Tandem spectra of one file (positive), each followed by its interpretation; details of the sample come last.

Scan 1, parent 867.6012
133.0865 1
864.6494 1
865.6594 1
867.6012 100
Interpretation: Tentative composition C43H88NaO15+. A better scan would help confirm this. Elutes at 579 s.

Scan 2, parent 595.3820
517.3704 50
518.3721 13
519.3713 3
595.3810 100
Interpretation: Tentative composition C33H55O9+. A better scan would help confirm this. Elutes at 493 s.

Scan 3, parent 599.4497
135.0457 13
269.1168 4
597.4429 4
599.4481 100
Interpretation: Ion C32H64NaO8+, likely [M+Na]+ of C32H64O8; structure open. This ion alone may not settle the call. Estimated probability 0.82. Elutes at 630 s.
Annotated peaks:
135.0457 C8H7O2+

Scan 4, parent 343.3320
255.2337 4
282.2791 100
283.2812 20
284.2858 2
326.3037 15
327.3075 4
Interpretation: Ion C20H43N2O2+, likely [M+H]+ of C20H42N2O2; structure open. Estimated probability 0.99. Elutes at 428 s.
Annotated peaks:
255.2337 C16H31O2+ loss of C4H12N2
282.2791 C18H36NO+ loss of C2H7NO
326.3037 C20H40NO2+ loss of NH3
Possible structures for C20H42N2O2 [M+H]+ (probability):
0.30 N-[2-(2-hydroxyethylamino)ethyl]hexadecanamide, CCCCCCCCCCCCCCCC(=O)NCCNCCO
0.09 CCCCCCCCCCCCCCCC(=O)N(CCN)CCO (in silico)
0.61 other

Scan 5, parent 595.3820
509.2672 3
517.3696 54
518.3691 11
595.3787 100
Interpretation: Tentative composition C33H55O9+. A better scan would help confirm this. Elutes at 491 s.

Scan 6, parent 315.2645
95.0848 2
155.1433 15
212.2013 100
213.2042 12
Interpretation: Tentatively 2-[3-(decanoylamino)propyl-dimethylazaniumyl]acetate, CCCCCCCCCC(=O)NCCC[N+](C)(C)CC(=O)[O-] (C17H34N2O3, [M+H]+). Estimated probability 0.54. Elutes at 305 s.
Annotated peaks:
155.1433 C10H19O+ loss of C7H16N2O2
212.2013 C13H26NO+ loss of C4H9NO2
Possible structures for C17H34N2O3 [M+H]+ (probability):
0.54 2-[3-(decanoylamino)propyl-dimethylazaniumyl]acetate, CCCCCCCCCC(=O)NCCC[N+](C)(C)CC(=O)[O-]
0.46 other

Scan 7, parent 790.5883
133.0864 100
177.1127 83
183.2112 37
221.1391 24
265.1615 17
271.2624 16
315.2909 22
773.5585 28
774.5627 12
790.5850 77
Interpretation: Tentative composition C39H84NO14+. Estimated probability 0.67. Elutes at 526 s.
Annotated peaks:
183.2112 C13H27+
221.1391 C10H21O5+
271.2624 C17H35O2+
315.2909 C19H39O3+
773.5585 C39H81O14+ loss of NH3
790.5850 precursor
Possible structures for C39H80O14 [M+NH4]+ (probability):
0.22 CCCCCCCCCCCCCOCCOCCOCCOCCOCCOCCOCCOCCOCCOCCOCCOCCOCCO
0.04 CC(C)CCCCCCCCCCOCCOCCOCCOCCOCCOCCOCCOCCOCCOCCOCCOCCOCCO
0.74 other

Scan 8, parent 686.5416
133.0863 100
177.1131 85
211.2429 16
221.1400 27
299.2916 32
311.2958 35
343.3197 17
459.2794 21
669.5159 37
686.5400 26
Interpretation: Ion C35H76NO11+, likely [M+NH4]+ of C35H72O11; structure open. A better scan would help confirm this. Estimated probability 0.77. Elutes at 586 s.
Annotated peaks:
211.2429 C15H31+
221.1400 C10H21O5+
299.2916 C19H39O2+
311.2958 C20H39O2+
343.3197 C21H43O3+
459.2794 C20H43O11+
669.5159 C35H73O11+ loss of NH3
686.5400 precursor
Possible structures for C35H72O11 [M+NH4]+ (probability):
0.33 CCCCCCCCCCCCCCCOCCOCCOCCOCCOCCOCCOCCOCCOCCOCCO
0.67 other

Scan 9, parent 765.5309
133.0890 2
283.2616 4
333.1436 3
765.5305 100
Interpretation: Tentative composition C38H78NaO13+. This ion alone may not settle the call. Estimated probability 0.72. Elutes at 555 s.
Annotated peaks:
283.2616 C18H35O2+
765.5305 precursor

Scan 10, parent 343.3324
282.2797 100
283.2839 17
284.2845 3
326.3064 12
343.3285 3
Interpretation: Ion C20H43N2O2+, likely [M+H]+ of C20H42N2O2; structure open. Estimated probability 0.99. Elutes at 425 s.
Annotated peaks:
282.2797 C18H36NO+ loss of C2H7NO
326.3064 C20H40NO2+ loss of NH3
343.3285 precursor
Possible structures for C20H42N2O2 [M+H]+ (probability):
0.30 N-[2-(2-hydroxyethylamino)ethyl]hexadecanamide, CCCCCCCCCCCCCCCC(=O)NCCNCCO
0.09 CCCCCCCCCCCCCCCC(=O)N(CCN)CCO (in silico)
0.61 other

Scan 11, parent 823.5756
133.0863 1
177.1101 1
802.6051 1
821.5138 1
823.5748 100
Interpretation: Ion C41H84NaO14+, likely [M+Na]+ of C41H84O14; structure open. This ion alone may not settle the call. Estimated probability 0.83. Elutes at 579 s.

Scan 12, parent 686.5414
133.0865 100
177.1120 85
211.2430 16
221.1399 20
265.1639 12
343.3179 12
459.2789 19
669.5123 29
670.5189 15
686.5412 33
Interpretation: Ion C35H76NO11+, likely [M+NH4]+ of C35H72O11; structure open. A better scan would help confirm this. Estimated probability 0.76. Elutes at 588 s.
Annotated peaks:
211.2430 C15H31+
221.1399 C10H21O5+
265.1639 C12H25O6+
343.3179 C21H43O3+
459.2789 C20H43O11+
669.5123 C35H73O11+ loss of NH3
686.5412 precursor
Possible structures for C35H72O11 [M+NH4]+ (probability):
0.33 CCCCCCCCCCCCCCCOCCOCCOCCOCCOCCOCCOCCOCCOCCOCCO
0.67 other

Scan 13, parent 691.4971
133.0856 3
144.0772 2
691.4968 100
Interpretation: Ion C35H72NaO11+, likely [M+Na]+ of C35H72O11; structure open. This ion alone may not settle the call. Estimated probability 0.74. Elutes at 572 s.

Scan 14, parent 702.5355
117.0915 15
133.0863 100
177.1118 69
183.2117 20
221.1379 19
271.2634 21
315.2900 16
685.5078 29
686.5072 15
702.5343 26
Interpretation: Ion C35H76NO12+, likely [M+NH4]+ of C35H72O12; structure open. Estimated probability 0.80. Elutes at 528 s.
Annotated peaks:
117.0915 C6H13O2+
183.2117 C13H27+
221.1379 C10H21O5+
271.2634 C17H35O2+
315.2900 C19H39O3+
685.5078 C35H73O12+ loss of NH3
686.5072 C34H72NO12+ loss of CH4
702.5343 precursor
Possible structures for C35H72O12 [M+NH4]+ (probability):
0.32 CCCCCCCCCCCCCOCCOCCOCCOCCOCCOCCOCCOCCOCCOCCOCCO
0.04 CC(C)CCCCCCCCCCOCCOCCOCCOCCOCCOCCOCCOCCOCCOCCOCCO
0.64 other

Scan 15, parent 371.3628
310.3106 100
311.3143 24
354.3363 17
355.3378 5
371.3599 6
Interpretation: Ion C22H47N2O2+, likely [M+H]+ of C22H46N2O2; structure open. Estimated probability 0.99. Elutes at 465 s.
Annotated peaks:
310.3106 C20H40NO+ loss of C2H7NO
354.3363 C22H44NO2+ loss of NH3
371.3599 precursor
Possible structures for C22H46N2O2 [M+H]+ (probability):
0.30 N-[2-(2-hydroxyethylamino)ethyl]octadecanamide, CCCCCCCCCCCCCCCCCC(=O)NCCNCCO
0.03 N-(2-aminoethyl)-N-(2-hydroxyethyl)octadecanamide, CCCCCCCCCCCCCCCCCC(=O)N(CCN)CCO
0.67 other

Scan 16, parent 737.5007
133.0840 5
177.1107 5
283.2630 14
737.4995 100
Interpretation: Tentative composition C36H74NaO13+. Estimated probability 0.64. Elutes at 502 s.
Annotated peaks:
283.2630 C18H35O2+
737.4995 precursor
Possible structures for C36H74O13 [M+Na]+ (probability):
0.43 CCCCCCCCCCCCOCCOCCOCCOCCOCCOCCOCCOCCOCCOCCOCCOCCO
0.57 other

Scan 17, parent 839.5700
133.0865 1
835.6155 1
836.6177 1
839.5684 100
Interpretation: Tentative composition C41H84NaO15+. A better scan would help confirm this. Elutes at 523 s.

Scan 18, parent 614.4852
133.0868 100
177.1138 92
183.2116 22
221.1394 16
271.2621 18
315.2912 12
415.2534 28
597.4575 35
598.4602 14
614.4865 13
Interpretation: Tentatively CCCCCCCCCCCCCOCCOCCOCCOCCOCCOCCOCCOCCOCCO or a related isomer (C31H64O10, [M+NH4]+). Estimated probability 0.51. Elutes at 534 s.
Annotated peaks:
183.2116 C13H27+
221.1394 C10H21O5+
271.2621 C17H35O2+
315.2912 C19H39O3+
415.2534 C18H39O10+ loss of C13H29N
597.4575 C31H65O10+ loss of NH3
614.4865 precursor
Possible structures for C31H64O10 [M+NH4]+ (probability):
0.37 CCCCCCCCCCCCCOCCOCCOCCOCCOCCOCCOCCOCCOCCO
0.06 CC(C)CCCCCCCCCCOCCOCCOCCOCCOCCOCCOCCOCCOCCO
0.04 CCCCCCCCCCC(C)COCCOCCOCCOCCOCCOCCOCCOCCOCCO
0.53 other

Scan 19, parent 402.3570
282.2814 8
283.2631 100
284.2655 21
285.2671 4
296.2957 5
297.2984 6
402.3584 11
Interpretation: Tentatively 2-hexadecanoyloxyethyl-bis(2-hydroxyethyl)-methylazanium, CCCCCCCCCCCCCCCC(=O)OCC[N+](C)(CCO)CCO or a related isomer (C23H48NO4, [M]+). Estimated probability 0.70. Elutes at 457 s.
Annotated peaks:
282.2814 C18H36NO+ loss of C5H12O3
283.2631 C18H35O2+ loss of C5H13NO2
296.2957 C19H38NO+ loss of C4H10O3
402.3584 precursor
Possible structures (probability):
0.70 2-hexadecanoyloxyethyl-bis(2-hydroxyethyl)-methylazanium, CCCCCCCCCCCCCCCC(=O)OCC[N+](C)(CCO)CCO as [M]+
0.03 2-[2-[2-(methylamino)ethoxy]ethoxy]ethyl hexadecanoate, CCCCCCCCCCCCCCCC(=O)OCCOCCOCCNC as [M+H]+
0.27 other

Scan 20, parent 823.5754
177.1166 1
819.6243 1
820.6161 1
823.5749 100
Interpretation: Tentative composition C41H84NaO14+. This ion alone may not settle the call. Elutes at 583 s.

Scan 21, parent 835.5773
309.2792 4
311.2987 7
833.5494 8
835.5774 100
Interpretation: Tentative composition C42H84NaO14+. A better scan would help confirm this. Elutes at 633 s.

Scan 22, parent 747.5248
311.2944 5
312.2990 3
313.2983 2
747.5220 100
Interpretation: Ion C38H76NaO12+, likely [M+Na]+ of C38H76O12; structure open. Estimated probability 0.72. Elutes at 635 s.
Annotated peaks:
311.2944 C20H39O2+
747.5220 precursor
Possible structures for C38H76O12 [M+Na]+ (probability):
0.41 CCCCCCCCCCCCCCCCCC(=O)OCCOCCOCCOCCOCCOCCOCCOCCOCCOCCO
0.59 other

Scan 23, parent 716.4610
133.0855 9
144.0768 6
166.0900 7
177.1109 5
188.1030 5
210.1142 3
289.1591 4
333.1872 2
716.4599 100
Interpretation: Tentative composition C34H70NO12S+. A better scan would help confirm this. Estimated probability 0.73. Elutes at 578 s.
Annotated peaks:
166.0900 C6H16NO2S+
716.4599 precursor

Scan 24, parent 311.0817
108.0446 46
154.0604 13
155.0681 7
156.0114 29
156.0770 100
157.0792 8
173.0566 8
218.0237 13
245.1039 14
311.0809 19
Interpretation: [M+H]+ of C12H14N4O4S, probably Sulfadimethoxine, COc1cc(NS(=O)(=O)c2ccc(N)cc2)nc(OC)n1. Estimated probability 0.78. Elutes at 260 s.
Annotated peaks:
108.0446 C6H6NO+
154.0604 C6H8N3O2+ loss of C6H7NO2S
156.0114 C6H6NO2S+ loss of C6H9N3O2
156.0770 C6H10N3O2+ loss of C6H5NO2S
173.0566 C6H9N2O4+ loss of C6H6N2S
218.0237 C6H8N3O4S+ loss of C6H7N
245.1039 C12H13N4O2+ loss of H2O2S
311.0809 precursor
Possible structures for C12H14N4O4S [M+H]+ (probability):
0.78 Sulfadimethoxine, COc1cc(NS(=O)(=O)c2ccc(N)cc2)nc(OC)n1
0.09 sulphamoprine, COc1cc(OC)nc(NS(=O)(=O)c2ccc(N)cc2)n1
0.05 Sulfadoxine, COc1ncnc(NS(=O)(=O)c2ccc(N)cc2)c1OC
0.08 other

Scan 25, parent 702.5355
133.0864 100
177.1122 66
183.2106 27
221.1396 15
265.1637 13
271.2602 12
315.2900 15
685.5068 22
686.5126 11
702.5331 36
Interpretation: Ion C35H76NO12+, likely [M+NH4]+ of C35H72O12; structure open. Estimated probability 0.79. Elutes at 531 s.
Annotated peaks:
183.2106 C13H27+
221.1396 C10H21O5+
265.1637 C12H25O6+
271.2602 C17H35O2+
315.2900 C19H39O3+
685.5068 C35H73O12+ loss of NH3
686.5126 C34H72NO12+ loss of CH4
702.5331 precursor
Possible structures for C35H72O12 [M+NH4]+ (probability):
0.32 CCCCCCCCCCCCCOCCOCCOCCOCCOCCOCCOCCOCCOCCOCCOCCO
0.04 CC(C)CCCCCCCCCCOCCOCCOCCOCCOCCOCCOCCOCCOCCOCCOCCO
0.64 other

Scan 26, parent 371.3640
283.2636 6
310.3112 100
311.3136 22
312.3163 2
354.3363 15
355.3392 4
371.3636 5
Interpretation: Ion C22H47N2O2+, likely [M+H]+ of C22H46N2O2; structure open. Estimated probability 0.99. Elutes at 466 s.
Annotated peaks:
283.2636 C18H35O2+ loss of C4H12N2
310.3112 C20H40NO+ loss of C2H7NO
354.3363 C22H44NO2+ loss of NH3
371.3636 precursor
Possible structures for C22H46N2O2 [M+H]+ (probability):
0.30 N-[2-(2-hydroxyethylamino)ethyl]octadecanamide, CCCCCCCCCCCCCCCCCC(=O)NCCNCCO
0.03 N-(2-aminoethyl)-N-(2-hydroxyethyl)octadecanamide, CCCCCCCCCCCCCCCCCC(=O)N(CCN)CCO
0.67 other

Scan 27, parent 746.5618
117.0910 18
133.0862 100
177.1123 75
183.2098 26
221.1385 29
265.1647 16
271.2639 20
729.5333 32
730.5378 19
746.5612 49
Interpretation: Tentative composition C37H80NO13+. Estimated probability 0.53. Elutes at 528 s.
Annotated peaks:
117.0910 C6H13O2+
183.2098 C13H27+
221.1385 C10H21O5+
265.1647 C12H25O6+
271.2639 C17H35O2+
729.5333 C37H77O13+ loss of NH3
730.5378 C36H76NO13+ loss of CH4
746.5612 precursor
Possible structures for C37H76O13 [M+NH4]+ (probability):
0.28 CCCCCCCCCCCCCOCCOCCOCCOCCOCCOCCOCCOCCOCCOCCOCCOCCO
0.04 CC(C)CCCCCCCCCCOCCOCCOCCOCCOCCOCCOCCOCCOCCOCCOCCOCCO
0.03 CCCCCCC(CCCCC)COCCOCCOCCOCCOCCOCCOCCOCCOCCOCCOCCOCCO
0.65 other

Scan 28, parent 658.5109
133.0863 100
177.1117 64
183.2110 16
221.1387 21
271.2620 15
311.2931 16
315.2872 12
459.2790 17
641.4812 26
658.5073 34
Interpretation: Tentatively C13-Alcohol-10-ethoxylate, CCCCCCCCCCCCCOCCOCCOCCOCCOCCOCCOCCOCCOCCOCCO or a related isomer (C33H68O11, [M+NH4]+). Class: Organooxygen compounds. Estimated probability 0.52. Elutes at 533 s.
Annotated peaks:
183.2110 C13H27+
221.1387 C10H21O5+
271.2620 C17H35O2+
311.2931 C20H39O2+
315.2872 C19H39O3+
459.2790 C20H43O11+ loss of C13H29N
641.4812 C33H69O11+ loss of NH3
658.5073 precursor
Possible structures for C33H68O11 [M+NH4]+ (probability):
0.41 C13-Alcohol-10-ethoxylate, CCCCCCCCCCCCCOCCOCCOCCOCCOCCOCCOCCOCCOCCOCCO
0.04 CC(C)CCCCCCCCCCOCCOCCOCCOCCOCCOCCOCCOCCOCCOCCO
0.55 other

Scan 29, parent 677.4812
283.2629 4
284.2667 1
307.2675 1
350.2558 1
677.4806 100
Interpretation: Tentatively CCCCCCCCCCCCCCOCCOCCOCCOCCOCCOCCOCCOCCOCCOCCO or a related isomer (C34H70O11, [M+Na]+). This ion alone may not settle the call. Estimated probability 0.50. Elutes at 559 s.
Annotated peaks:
283.2629 C18H35O2+
677.4806 precursor

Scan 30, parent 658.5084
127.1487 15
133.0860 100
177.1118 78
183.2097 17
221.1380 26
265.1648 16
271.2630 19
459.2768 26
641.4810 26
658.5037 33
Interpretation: Tentatively C13-Alcohol-10-ethoxylate, CCCCCCCCCCCCCOCCOCCOCCOCCOCCOCCOCCOCCOCCOCCO or a related isomer (C33H68O11, [M+NH4]+). A better scan would help confirm this. Estimated probability 0.52. Elutes at 530 s.
Annotated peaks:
127.1487 C9H19+
183.2097 C13H27+
221.1380 C10H21O5+
265.1648 C12H25O6+
271.2630 C17H35O2+
459.2768 C20H43O11+ loss of C13H29N
641.4810 C33H69O11+ loss of NH3
658.5037 precursor
Possible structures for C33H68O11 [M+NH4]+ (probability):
0.37 C13-Alcohol-10-ethoxylate, CCCCCCCCCCCCCOCCOCCOCCOCCOCCOCCOCCOCCOCCOCCO
0.04 CC(C)CCCCCCCCCCOCCOCCOCCOCCOCCOCCOCCOCCOCCOCCO
0.59 other

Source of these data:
Source given for the study: Homo sapiens
Acquired on: maXis
Preparation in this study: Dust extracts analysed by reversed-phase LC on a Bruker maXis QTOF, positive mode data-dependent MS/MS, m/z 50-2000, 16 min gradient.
Health: no asthma
Material: child mattress dust
Data set: Mattress Dust
Accession: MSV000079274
